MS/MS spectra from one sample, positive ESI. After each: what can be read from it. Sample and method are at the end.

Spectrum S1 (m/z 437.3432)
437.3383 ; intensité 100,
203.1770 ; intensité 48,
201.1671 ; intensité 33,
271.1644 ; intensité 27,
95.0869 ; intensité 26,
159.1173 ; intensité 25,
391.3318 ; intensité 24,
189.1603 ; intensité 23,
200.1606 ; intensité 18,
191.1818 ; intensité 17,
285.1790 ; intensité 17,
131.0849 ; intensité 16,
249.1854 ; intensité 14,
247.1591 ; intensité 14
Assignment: Tentative composition C30H45O2+. Much of the strong signal is not assigned to this ion. RT 6.9 min.

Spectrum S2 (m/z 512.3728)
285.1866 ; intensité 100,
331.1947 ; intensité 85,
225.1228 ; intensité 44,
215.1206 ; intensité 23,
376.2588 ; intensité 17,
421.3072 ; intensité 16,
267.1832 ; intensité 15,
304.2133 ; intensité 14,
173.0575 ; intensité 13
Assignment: Tentative composition C32H50NO4+. A better scan would help confirm this. Much of the strong signal is not assigned to this ion. RT 8.1 min.

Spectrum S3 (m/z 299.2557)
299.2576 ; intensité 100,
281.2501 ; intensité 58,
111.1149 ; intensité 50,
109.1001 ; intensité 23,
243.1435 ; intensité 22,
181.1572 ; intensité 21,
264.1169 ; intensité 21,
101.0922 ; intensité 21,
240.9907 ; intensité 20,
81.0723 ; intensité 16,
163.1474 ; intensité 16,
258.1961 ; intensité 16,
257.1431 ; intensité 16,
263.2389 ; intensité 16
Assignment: Composition C18H35O3+; not identified further. A better scan would help confirm this. RT 6.5 min.

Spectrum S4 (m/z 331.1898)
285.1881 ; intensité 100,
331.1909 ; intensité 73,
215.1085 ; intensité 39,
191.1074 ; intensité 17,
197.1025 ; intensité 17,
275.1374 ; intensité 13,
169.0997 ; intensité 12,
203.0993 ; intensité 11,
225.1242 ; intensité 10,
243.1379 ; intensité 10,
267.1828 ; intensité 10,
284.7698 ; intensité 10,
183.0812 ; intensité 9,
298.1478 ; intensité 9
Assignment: Composition C20H27O4+; not identified further. RT 8.1 min.

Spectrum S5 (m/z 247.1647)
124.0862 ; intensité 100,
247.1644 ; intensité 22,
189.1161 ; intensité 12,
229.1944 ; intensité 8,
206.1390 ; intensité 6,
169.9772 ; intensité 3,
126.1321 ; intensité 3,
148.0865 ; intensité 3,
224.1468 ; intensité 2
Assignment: Tentative composition C12H19N6+. A better scan would help confirm this. (p = 0.71). RT 7.4 min.
Peaks: m/z 124.0862 C6H10N3+ (loss of C6H9N3); m/z 206.1390 C10H16N5+ (loss of C2H3N); m/z 247.1644 C12H19N6+ precursor

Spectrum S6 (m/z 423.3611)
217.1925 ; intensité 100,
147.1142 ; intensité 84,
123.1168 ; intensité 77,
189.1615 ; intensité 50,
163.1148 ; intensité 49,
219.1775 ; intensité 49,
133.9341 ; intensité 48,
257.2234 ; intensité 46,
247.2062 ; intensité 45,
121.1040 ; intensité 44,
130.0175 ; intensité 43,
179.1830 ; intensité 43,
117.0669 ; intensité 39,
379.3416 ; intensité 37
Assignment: Small ions: 123.1168 C9H15+. RT 8.1 min.

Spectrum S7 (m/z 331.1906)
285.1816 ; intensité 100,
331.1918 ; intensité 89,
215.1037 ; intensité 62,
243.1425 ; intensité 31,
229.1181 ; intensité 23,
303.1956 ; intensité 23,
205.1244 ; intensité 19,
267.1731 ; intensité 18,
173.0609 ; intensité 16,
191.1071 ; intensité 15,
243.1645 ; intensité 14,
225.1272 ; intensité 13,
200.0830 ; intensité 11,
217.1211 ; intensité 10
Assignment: [M+H]+ of C20H26O4; best candidate, uncertain: Carnosol, CC(C)c1cc2c(c(O)c1O)C13CCCC(C)(C)C1CC2OC3=O. RT 8.1 min.

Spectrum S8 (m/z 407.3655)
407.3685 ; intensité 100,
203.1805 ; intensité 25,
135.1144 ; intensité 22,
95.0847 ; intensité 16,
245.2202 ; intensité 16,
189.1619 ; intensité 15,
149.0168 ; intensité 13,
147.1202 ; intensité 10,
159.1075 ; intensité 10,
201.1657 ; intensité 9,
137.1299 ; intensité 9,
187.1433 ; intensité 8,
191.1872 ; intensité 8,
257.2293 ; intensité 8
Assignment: Tentative composition C30H47+. A better scan would help confirm this. RT 7.2 min.

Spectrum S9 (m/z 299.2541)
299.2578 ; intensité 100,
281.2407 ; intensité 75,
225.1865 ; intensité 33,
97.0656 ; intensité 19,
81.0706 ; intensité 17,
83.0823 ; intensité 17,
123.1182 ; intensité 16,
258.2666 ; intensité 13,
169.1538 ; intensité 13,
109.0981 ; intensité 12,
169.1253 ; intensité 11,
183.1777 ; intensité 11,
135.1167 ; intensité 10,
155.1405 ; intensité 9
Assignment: Small ions: 97.0656 C6H9O+, 81.0706 C6H9+. RT 6.6 min.

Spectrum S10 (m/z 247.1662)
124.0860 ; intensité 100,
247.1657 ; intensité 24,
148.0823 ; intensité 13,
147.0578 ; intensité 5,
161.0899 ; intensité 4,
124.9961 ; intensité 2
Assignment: Composition C12H19N6+; not identified further. A better scan would help confirm this. (p = 0.96). RT 7.7 min.
Peaks: m/z 124.0860 C6H10N3+ (loss of C6H9N3); m/z 247.1657 C12H19N6+ precursor

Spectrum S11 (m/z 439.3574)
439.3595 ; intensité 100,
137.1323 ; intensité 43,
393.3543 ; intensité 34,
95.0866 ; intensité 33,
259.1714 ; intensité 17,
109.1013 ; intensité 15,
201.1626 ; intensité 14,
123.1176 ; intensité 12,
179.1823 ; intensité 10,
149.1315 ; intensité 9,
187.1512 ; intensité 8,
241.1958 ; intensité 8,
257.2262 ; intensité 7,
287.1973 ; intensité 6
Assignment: Composition C30H47O2+; not identified further. RT 7.0 min.

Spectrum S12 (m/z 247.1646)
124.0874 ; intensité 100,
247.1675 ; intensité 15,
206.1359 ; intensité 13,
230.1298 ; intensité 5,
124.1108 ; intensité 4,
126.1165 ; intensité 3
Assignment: Tentative composition C12H19N6+. A better scan would help confirm this. (p = 0.82). RT 7.3 min.
Peaks: m/z 124.0874 C6H10N3+ (loss of C6H9N3); m/z 124.1108 C8H14N+ (loss of C4H5N5); m/z 247.1675 C12H19N6+ precursor

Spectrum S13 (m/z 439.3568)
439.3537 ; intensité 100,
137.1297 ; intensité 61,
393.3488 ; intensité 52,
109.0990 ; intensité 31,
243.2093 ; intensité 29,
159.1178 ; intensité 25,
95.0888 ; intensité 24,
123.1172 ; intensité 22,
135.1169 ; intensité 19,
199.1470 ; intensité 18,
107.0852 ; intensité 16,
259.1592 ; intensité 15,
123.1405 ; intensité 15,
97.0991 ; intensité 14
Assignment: Composition C30H47O2+; not identified further. RT 7.8 min.

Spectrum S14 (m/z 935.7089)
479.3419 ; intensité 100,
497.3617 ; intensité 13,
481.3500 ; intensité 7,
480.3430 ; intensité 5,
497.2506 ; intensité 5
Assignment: Tentative composition C60H96NaO6+. Much of the strong signal is not assigned to this ion. RT 7.1 min.

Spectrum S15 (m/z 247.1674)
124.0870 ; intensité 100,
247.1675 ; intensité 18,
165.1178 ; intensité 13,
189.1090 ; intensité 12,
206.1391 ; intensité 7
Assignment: Composition C12H19N6+; not identified further. A better scan would help confirm this. (p = 0.91). RT 6.3 min.
Peaks: m/z 124.0870 C6H10N3+ (loss of C6H9N3); m/z 206.1391 C10H16N5+ (loss of C2H3N); m/z 247.1675 C12H19N6+ precursor

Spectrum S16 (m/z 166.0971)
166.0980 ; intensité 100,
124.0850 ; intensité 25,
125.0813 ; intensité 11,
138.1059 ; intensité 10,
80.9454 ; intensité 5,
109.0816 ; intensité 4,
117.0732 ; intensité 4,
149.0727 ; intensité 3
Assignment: Tentative composition C8H12N3O+. A better scan would help confirm this. RT 8.0 min.

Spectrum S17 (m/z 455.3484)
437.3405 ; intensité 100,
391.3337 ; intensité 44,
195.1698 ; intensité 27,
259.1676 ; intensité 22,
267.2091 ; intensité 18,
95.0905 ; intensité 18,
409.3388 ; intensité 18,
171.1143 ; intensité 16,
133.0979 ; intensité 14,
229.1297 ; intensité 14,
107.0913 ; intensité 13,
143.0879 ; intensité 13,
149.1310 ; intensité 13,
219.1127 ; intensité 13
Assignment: Tentative composition C30H47O3+. A better scan would help confirm this. (p = 0.86). RT 6.3 min.
Peaks: m/z 149.1310 C11H17+; m/z 259.1676 C17H23O2+ (loss of C13H24O); m/z 267.2091 C20H27+ (loss of C10H20O3); m/z 391.3337 C29H43+ (loss of CH2O2 + H2O); m/z 437.3405 C30H45O2+ (loss of H2O)

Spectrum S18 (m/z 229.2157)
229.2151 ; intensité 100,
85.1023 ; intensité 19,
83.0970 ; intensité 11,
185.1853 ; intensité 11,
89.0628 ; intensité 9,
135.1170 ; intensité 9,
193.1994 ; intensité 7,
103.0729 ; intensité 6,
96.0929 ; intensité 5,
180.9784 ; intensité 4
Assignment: C14H29O2+; most likely C14H28O2 as [M+H]+. No structure assigned. RT 6.9 min.

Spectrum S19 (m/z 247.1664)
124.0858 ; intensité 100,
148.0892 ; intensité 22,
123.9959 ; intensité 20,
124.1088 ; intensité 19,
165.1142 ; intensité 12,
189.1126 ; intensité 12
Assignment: Tentative composition C12H19N6+. (p = 0.74). RT 6.1 min.
Peaks: m/z 124.0858 C6H10N3+ (loss of C6H9N3); m/z 165.1142 C8H13N4+ (loss of C4H6N2); m/z 189.1126 C10H13N4+ (loss of C2H6N2)

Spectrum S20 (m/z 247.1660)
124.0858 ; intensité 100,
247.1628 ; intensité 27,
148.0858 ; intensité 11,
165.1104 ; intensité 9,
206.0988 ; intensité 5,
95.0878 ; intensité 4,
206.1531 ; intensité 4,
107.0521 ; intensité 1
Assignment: Tentative composition C12H19N6+. (p = 0.74). RT 7.6 min.
Peaks: m/z 124.0858 C6H10N3+ (loss of C6H9N3); m/z 148.0858 C8H10N3+ (loss of C4H9N3)

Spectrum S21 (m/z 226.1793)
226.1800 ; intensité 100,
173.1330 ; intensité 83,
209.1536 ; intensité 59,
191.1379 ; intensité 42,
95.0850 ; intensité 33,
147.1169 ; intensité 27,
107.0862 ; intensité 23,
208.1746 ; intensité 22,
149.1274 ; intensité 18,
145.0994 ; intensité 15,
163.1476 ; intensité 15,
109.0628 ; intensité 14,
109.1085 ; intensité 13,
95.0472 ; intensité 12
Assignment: Composition C13H24NO2+; not identified further. A better scan would help confirm this. (p = 0.97). RT 7.5 min.
Peaks: m/z 95.0850 C7H11+ (loss of C6H13NO2); m/z 107.0862 C8H11+ (loss of C5H13NO2); m/z 147.1169 C11H15+ (loss of C2H9NO2); m/z 163.1476 C12H19+ (loss of CH5NO2); m/z 173.1330 C13H17+ (loss of 2 H2O + NH3); m/z 209.1536 C13H21O2+ (loss of NH3); m/z 226.1800 C13H24NO2+ precursor

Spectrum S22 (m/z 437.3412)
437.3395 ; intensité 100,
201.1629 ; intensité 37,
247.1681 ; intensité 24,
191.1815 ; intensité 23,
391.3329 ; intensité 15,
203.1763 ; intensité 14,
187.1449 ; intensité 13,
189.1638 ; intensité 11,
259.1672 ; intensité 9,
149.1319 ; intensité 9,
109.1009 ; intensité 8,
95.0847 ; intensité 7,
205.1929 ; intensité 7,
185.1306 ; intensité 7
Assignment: Composition C30H45O2+; not identified further. A better scan would help confirm this. (p = 0.98). RT 6.8 min.
Peaks: m/z 95.0847 C7H11+; m/z 109.1009 C8H13+; m/z 149.1319 C11H17+; m/z 189.1638 C14H21+; m/z 201.1629 C15H21+; m/z 247.1681 C16H23O2+ (loss of C14H22); m/z 259.1672 C17H23O2+ (loss of C13H22); m/z 391.3329 C29H43+ (loss of CH2O2); m/z 437.3395 C30H45O2+ precursor

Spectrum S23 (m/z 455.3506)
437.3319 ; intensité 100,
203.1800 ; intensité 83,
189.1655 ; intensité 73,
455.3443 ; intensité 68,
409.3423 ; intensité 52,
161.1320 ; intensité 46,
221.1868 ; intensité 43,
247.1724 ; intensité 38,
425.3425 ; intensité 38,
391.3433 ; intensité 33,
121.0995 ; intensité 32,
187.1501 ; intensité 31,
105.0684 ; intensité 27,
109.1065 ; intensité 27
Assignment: Losses from the precursor: CH2O2 to 409.3423. Small ions: 161.1320 C12H17+. RT 6.4 min.

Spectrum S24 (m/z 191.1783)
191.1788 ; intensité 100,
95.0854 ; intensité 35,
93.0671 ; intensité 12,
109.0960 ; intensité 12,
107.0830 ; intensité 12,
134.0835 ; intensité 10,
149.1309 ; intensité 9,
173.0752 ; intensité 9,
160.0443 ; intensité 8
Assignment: Tentative composition C14H23+. RT 7.1 min.

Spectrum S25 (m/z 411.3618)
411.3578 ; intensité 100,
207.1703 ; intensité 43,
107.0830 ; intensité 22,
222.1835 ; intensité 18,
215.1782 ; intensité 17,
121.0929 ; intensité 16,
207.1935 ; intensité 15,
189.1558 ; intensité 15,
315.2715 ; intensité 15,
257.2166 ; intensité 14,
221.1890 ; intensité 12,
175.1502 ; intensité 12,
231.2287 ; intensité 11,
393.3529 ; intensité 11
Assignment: Composition C29H47O+; not identified further. A better scan would help confirm this. Much of the strong signal is not assigned to this ion. RT 7.1 min.

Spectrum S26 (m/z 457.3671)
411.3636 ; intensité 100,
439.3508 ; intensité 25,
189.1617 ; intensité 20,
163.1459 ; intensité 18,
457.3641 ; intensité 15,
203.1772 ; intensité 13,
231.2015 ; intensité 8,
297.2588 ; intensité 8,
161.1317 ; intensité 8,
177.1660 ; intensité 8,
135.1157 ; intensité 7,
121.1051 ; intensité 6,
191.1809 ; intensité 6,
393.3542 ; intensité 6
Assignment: Composition C30H49O3+; not identified further. A better scan would help confirm this. (p = 0.98). RT 7.1 min.
Ranked candidates for C30H48O3 [M+H]+: 13% Betulinic Acid, C=C(C)C1CCC2(C(=O)O)CCC3(C)C(CCC4C5(C)CCC(O)C(C)(C)C5CCC43C)C12; 3% Ursolic acid, CC1CCC2(C(=O)O)CCC3(C)C(=CCC4C5(C)CCC(O)C(C)(C)C5CCC43C)C2C1C; 84% none of these
Peaks: m/z 135.1157 C10H15+; m/z 161.1317 C12H17+; m/z 297.2588 C22H33+ (loss of C8H16O3); m/z 411.3636 C29H47O+ (loss of CH2O2); m/z 457.3641 C30H49O3+ precursor

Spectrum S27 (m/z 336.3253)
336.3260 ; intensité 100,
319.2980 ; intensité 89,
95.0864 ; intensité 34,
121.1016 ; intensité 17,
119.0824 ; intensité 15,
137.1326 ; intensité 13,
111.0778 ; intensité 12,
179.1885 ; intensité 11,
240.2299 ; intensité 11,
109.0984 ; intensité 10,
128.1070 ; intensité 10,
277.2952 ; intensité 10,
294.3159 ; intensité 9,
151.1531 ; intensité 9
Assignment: Tentative composition C22H42NO+. (p = 0.77). RT 7.9 min.
Peaks: m/z 95.0864 C7H11+; m/z 121.1016 C9H13+; m/z 128.1070 C7H14NO+; m/z 137.1326 C10H17+ (loss of C12H25NO); m/z 240.2299 C15H30NO+ (loss of C7H12); m/z 294.3159 C20H40N+ (loss of C2H2O); m/z 319.2980 C22H39O+ (loss of NH3); m/z 336.3260 C22H42NO+ precursor

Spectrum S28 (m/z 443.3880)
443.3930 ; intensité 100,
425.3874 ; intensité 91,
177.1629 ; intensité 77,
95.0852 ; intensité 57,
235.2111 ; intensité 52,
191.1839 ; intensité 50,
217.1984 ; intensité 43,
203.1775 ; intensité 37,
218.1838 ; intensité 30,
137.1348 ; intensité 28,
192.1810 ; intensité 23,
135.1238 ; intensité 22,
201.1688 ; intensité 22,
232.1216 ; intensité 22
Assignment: Small ions: 95.0852 C7H11+. RT 7.4 min.

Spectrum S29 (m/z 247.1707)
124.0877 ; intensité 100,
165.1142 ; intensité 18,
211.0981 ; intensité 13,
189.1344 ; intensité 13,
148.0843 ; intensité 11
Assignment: The ion at 124.0877 would be the monomer if this is a proton-bound dimer. Candidate ion formulas, none certain: C16H23O2+ (40% of fragment height). RT 6.2 min.

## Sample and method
Species: Rosmarinus officinalis
MS platform: Maxis II qTOF
Sample: setting: plant zone 2; material: stem; method: Maxis II qTOF
Title: Rosmarinus officinalis - Rosemary plant - 3D molecular cartography
Repository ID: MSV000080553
